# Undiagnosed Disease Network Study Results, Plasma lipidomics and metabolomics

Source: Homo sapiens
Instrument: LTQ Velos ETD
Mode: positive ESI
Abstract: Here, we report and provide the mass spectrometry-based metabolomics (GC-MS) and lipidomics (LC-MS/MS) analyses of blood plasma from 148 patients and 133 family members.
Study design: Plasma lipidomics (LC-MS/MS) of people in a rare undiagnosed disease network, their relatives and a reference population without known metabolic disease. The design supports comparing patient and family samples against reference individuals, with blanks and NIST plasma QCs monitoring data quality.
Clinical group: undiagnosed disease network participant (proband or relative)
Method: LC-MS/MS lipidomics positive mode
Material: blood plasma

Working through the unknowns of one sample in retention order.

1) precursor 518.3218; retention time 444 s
104.107 10 C5H14NO+
146.982 93 C2H5NaO4P+
239.237 1
313.274 61 C19H37O3+
335.256 3
459.249 100 C21H41NaO7P+ loss of C3H9N
518.322 18 C24H50NNaO7P+ (precursor)
Annotation?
Tentatively the lipid LPC 16:0 (C24H50NO7P, [M+Na]+).

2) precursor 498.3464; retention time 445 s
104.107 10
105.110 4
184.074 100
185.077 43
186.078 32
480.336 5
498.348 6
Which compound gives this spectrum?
Ion formula C24H51NO7P+; adduct and structure open. Class: Glycerophospholipids. What was isolated is the M+2 isotope of that ion.

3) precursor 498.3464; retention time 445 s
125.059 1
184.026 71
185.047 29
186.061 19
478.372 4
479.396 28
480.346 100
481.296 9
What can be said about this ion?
Tentative composition C24H51NO7P+. What was isolated is the M+2 isotope of that ion.

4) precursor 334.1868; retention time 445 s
95.085 29 C7H11+
97.065 100 C6H9O+
99.044 45 C5H7O2+
101.060 43 C5H9O2+
109.064 31 C7H9O+
109.101 24 C8H13+
111.080 19 C7H11O+
113.060 29 C6H9O2+
115.075 46 C6H11O2+
131.069 43
152.078 20
169.086 44 C9H13O3+
201.114 20
215.127 83 C11H19O4+
241.272 25
246.842 16
300.295 19
305.123 21
316.171 22
316.221 24
What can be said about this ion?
Likely formula C15H24O7 ([M+NH4]+, ion C15H28NO7+). A better scan would help confirm this.

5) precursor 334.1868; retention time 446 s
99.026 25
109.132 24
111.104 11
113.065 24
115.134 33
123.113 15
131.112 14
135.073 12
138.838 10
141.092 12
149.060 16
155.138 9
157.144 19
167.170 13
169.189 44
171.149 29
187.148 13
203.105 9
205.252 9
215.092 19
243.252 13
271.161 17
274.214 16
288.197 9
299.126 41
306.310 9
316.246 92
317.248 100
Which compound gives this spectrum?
Tentative composition C15H28NO7+. A better scan would help confirm this.

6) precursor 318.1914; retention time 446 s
95.085 7 C7H11+
97.065 46 C6H9O+
99.044 100 C5H7O2+
101.060 16 C5H9O2+
109.065 5 C7H9O+
109.101 4
111.044 2
111.081 4 C7H11O+
112.059 2
113.060 13 C6H9O2+
115.075 34 C6H11O2+
116.031 2
121.102 2
123.080 13 C8H11O+
125.059 3
127.075 3
137.097 4 C9H13O+
140.010 2
141.091 6 C8H13O2+
142.100 3
143.071 3
145.050 3
157.086 44 C8H13O3+
165.092 4 C10H13O2+
169.087 6 C9H13O3+
203.091 3
276.226 2
301.159 2
What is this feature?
Likely formula C15H24O6 ([M+NH4]+, ion C15H28NO6+).
Ranked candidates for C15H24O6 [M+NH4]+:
CC=COC1C(C2COC(C)(C)O2)OC2OC(C)(C)OC21, p=11%
not listed, p=89%

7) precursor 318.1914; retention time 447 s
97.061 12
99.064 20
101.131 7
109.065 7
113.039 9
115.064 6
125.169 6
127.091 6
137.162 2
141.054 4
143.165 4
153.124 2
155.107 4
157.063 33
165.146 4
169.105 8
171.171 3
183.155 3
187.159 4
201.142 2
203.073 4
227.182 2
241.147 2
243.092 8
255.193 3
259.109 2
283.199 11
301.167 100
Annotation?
Ion formula C15H28NO6+; adduct and structure open. A better scan would help confirm this.

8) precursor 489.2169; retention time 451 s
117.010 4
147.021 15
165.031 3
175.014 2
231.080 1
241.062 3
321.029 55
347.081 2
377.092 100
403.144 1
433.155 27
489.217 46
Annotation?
Losses from the precursor: C4H8 to 433.155. Ranked ion formulas (unconfirmed): C28H35NaO4P+ (score 0.10, explains 97%).

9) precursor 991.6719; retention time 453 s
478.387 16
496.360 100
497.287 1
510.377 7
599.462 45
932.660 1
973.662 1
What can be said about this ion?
Ion formula C48H101N2O14P2+; adduct and structure open. A better scan would help confirm this.

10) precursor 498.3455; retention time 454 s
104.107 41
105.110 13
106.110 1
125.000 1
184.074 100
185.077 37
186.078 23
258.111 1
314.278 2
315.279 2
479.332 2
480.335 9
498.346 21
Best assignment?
Tentative composition C24H51NO7P+. What was isolated is the M+2 isotope of that ion.

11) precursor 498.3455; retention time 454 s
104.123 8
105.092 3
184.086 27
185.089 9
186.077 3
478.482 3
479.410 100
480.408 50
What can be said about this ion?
Tentative composition C24H51NO7P+. What was isolated is the M+2 isotope of that ion.

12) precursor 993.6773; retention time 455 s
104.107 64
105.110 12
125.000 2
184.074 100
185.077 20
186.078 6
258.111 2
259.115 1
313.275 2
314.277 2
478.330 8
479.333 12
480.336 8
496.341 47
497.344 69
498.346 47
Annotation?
Tentative composition C48H101N2O14P2+. What was isolated is the M+2 isotope of that ion.

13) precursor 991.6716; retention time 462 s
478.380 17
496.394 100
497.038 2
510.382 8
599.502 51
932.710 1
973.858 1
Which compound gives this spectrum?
Ion formula C48H101N2O14P2+; adduct and structure open. A better scan would help confirm this.

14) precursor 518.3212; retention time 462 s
104.107 43 C5H14NO+
146.982 11 C2H5NaO4P+
313.274 8 C19H37O3+
415.222 2
459.249 100 C21H41NaO7P+ loss of C3H9N
518.322 5 C24H50NNaO7P+ (precursor)
Identity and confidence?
Probably LPC 16:0, C24H50NO7P, as [M+Na]+.

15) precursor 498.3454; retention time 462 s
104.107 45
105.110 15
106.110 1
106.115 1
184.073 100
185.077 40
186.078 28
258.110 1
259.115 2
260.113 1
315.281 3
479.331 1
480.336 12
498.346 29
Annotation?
Tentative composition C24H51NO7P+. What was isolated is the M+2 isotope of that ion.

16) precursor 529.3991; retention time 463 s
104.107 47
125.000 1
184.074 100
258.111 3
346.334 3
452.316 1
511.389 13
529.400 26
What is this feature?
Losses from the precursor: H2O to 511.389. Small ions: 104.107 C5H14NO+. Possible markers: 104.107 (choline). Ranked ion formulas (unconfirmed): C25H58N2O7P+ (score 0.36, explains 100%).

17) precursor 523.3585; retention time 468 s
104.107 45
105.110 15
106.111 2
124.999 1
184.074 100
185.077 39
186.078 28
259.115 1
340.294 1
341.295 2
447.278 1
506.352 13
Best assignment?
Ion formula C26H53NO7P+; adduct and structure open. Class: Glycerophospholipids. What was isolated is the M+1 isotope of that ion.

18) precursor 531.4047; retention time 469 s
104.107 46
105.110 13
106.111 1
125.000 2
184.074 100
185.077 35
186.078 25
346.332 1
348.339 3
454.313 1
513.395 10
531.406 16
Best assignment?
Losses from the precursor: H2O to 513.395. Small ions: 104.107 C5H14NO+. Possible markers: 104.107 (choline).

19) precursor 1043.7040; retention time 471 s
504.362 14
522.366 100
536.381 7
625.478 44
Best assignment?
Ion formula C52H105N2O14P2+; adduct and structure open. A better scan would help confirm this. Much of the strong signal is not assigned to this ion.
